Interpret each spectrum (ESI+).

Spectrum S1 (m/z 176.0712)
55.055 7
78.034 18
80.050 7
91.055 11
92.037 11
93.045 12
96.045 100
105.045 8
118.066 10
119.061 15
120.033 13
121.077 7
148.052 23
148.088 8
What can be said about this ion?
C10H10NO2+; most likely C10H9NO2 as [M+H]+. No structure assigned. Collision energy 90.
Peaks: 118.066: C8H8N+ (loss of C2H2O2); 96.045: C5H6NO+ (loss of C5H4O); 91.055: C7H7+ (loss of C3H3NO2); 80.050: C5H6N+ (loss of C5H4O2); 78.034: C5H4N+ (loss of C5H6O2); 55.055: C4H7+ (loss of C6H3NO2)

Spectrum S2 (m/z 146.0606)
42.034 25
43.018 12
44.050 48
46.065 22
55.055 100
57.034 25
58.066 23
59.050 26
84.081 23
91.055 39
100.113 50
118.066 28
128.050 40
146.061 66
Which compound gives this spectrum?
The ion is C9H8NO+. Possibly formed in the source. Collision energy 80.

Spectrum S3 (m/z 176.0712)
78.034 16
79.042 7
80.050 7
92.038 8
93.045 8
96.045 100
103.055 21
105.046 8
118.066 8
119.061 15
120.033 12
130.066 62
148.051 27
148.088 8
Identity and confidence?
C10H10NO2+; most likely C10H9NO2 as [M+H]+. No structure assigned. Collision energy 90.
Peaks: 130.066: C9H8N+ (loss of CH2O2); 118.066: C8H8N+ (loss of C2H2O2); 103.055: C8H7+ (loss of C2H3NO2); 96.045: C5H6NO+ (loss of C5H4O); 80.050: C5H6N+ (loss of C5H4O2); 78.034: C5H4N+ (loss of C5H6O2)

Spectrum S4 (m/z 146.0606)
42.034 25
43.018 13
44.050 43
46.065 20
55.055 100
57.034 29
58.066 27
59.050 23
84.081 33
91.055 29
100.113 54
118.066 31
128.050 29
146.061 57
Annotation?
The ion is C9H8NO+. Collision energy 80.

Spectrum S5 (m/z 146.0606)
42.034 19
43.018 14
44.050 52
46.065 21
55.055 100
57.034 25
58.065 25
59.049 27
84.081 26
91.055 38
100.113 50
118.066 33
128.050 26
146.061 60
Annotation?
The ion is C9H8NO+. Collision energy 80.

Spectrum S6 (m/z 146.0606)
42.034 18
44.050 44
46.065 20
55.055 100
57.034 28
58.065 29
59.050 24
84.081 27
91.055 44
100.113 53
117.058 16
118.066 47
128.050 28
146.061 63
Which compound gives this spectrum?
The ion is C9H8NO+. Collision energy 80.

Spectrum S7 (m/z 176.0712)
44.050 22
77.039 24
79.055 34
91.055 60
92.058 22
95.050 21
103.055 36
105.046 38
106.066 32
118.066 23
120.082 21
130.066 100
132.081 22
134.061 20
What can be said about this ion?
C10H10NO2+; most likely C10H9NO2 as [M+H]+. No structure assigned. Collision energy 90.
Candidates for C10H9NO2 [M+H]+, with the chance of each: Indole-3-acetic acid, O=C(O)Cc1c[nH]c2ccccc12: 0.16; 1,4,5,5a-tetrahydrofuro[2,3-g]indol-7-one, O=C1C=C2c3[nH]ccc3CCC2O1: 0.04; 1-[(1E,3Z)-hexa-1,3,5-trienyl]pyrrole-2,5-dione, C=CC=CC=CN1C(=O)C=CC1=O: 0.03; none of these: 0.77
Peaks: 134.061: C8H8NO+ (loss of C2H2O); 132.081: C9H10N+ (loss of CO2); 130.066: C9H8N+ (loss of CH2O2); 120.082: C8H10N+ (loss of C2O2); 118.066: C8H8N+ (loss of C2H2O2); 106.066: C7H8N+ (loss of C3H2O2); 103.055: C8H7+ (loss of C2H3NO2); 95.050: C6H7O+ (loss of C4H3NO); 91.055: C7H7+ (loss of C3H3NO2); 79.055: C6H7+ (loss of C4H3NO2); 77.039: C6H5+ (loss of C4H5NO2); 44.050: C2H6N+ (loss of C8H4O2)

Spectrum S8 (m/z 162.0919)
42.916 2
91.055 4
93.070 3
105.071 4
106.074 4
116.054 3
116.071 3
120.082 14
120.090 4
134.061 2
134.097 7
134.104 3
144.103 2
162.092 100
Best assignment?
C10H12NO+; most likely C10H11NO as [M+H]+. No structure assigned. Collision energy 40.
Peaks: 162.092: C10H12NO+ (precursor); 134.097: C9H12N+ (loss of CO); 134.061: C8H8NO+ (loss of C2H4); 120.082: C8H10N+ (loss of C2H2O); 105.071: C8H9+ (loss of C2H3NO); 93.070: C7H9+ (loss of C3H3NO); 91.055: C7H7+ (loss of C3H5NO)

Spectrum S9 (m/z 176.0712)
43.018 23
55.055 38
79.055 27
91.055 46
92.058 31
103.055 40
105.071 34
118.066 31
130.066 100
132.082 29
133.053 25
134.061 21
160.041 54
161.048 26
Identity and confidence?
C10H10NO2+; most likely C10H9NO2 as [M+H]+. No structure assigned. Collision energy 90.
Peaks: 161.048: C9H7NO2+•; 160.041: C9H6NO2+ (loss of CH4); 134.061: C8H8NO+ (loss of C2H2O); 133.053: C8H7NO+•; 132.082: C9H10N+ (loss of CO2); 130.066: C9H8N+ (loss of CH2O2); 118.066: C8H8N+ (loss of C2H2O2); 105.071: C8H9+ (loss of C2HNO2); 103.055: C8H7+ (loss of C2H3NO2); 91.055: C7H7+ (loss of C3H3NO2); 79.055: C6H7+ (loss of C4H3NO2); 55.055: C4H7+ (loss of C6H3NO2); 43.018: C2H3O+ (loss of C8H7NO)

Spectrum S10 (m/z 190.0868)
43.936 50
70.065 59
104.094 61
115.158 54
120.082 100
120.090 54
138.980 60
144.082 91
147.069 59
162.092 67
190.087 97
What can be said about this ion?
C11H12NO2+; most likely C11H11NO2 as [M+H]+. No structure assigned. Collision energy 60.
Candidates for C11H11NO2 [M+H]+, with the chance of each: 1,3-dimethylisoquinoline-6,8-diol, Cc1cc2cc(O)cc(O)c2c(C)n1: 0.16; 1a,3-dimethyl-1H-cyclopropa[c]indole-2,5-dione, CN1C(=O)C2(C)CC23C=CC(=O)C=C13: 0.04; none of these: 0.80
Peaks: 190.087: C11H12NO2+ (precursor); 162.092: C10H12NO+ (loss of CO); 147.069: C9H9NO+•; 144.082: C10H10N+ (loss of CH2O2); 120.082: C8H10N+ (loss of C3H2O2); 70.065: C4H8N+ (loss of C7H4O2)

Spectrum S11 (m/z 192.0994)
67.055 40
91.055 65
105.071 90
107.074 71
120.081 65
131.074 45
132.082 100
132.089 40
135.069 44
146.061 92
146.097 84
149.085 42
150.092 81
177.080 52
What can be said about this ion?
Small ions: 120.081 C8H10N+, 67.055 C5H7+. Often a marker: 120.081 (phenylalanine immonium); isomers are possible. Collision energy 60.

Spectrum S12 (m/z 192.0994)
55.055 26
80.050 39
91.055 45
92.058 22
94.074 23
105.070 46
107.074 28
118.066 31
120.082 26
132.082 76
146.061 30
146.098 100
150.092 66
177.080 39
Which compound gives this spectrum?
Small ions: 120.082 C8H10N+, 80.050 C5H6N+, 55.055 C4H7+. Often a marker: 120.082 (phenylalanine immonium); isomers are possible. Collision energy 60.

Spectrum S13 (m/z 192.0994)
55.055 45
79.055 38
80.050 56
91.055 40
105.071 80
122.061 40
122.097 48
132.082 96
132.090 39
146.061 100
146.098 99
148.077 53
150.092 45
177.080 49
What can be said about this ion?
Small ions: 122.097 C8H12N+, 122.061 C7H8NO+, 80.050 C5H6N+, 79.055 C6H7+, 55.055 C4H7+. Collision energy 60.

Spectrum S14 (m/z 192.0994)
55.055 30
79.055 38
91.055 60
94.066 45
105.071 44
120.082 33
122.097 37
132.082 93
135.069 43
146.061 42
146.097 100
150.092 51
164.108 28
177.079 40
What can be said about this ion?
Small ions: 122.097 C8H12N+, 94.066 C6H8N+, 79.055 C6H7+, 55.055 C4H7+. Collision energy 60.

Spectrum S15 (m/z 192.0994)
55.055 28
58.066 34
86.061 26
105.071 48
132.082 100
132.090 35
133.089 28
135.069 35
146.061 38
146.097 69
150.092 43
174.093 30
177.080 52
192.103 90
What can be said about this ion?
Small ions: 86.061 C4H8NO+, 58.066 C3H8N+, 55.055 C4H7+. Collision energy 60.

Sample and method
Acquired on: Thermo Orbitrap Exploris 480
Material: feces
Extract: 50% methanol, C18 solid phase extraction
Clinical group: ME/CFS patient
Sample metadata: chromatography: Reversed phase; CORTECS UPLC T3 (50 x 2.1mm, 1.6um); condition: MECFS; sample source: Fecal sample
Project: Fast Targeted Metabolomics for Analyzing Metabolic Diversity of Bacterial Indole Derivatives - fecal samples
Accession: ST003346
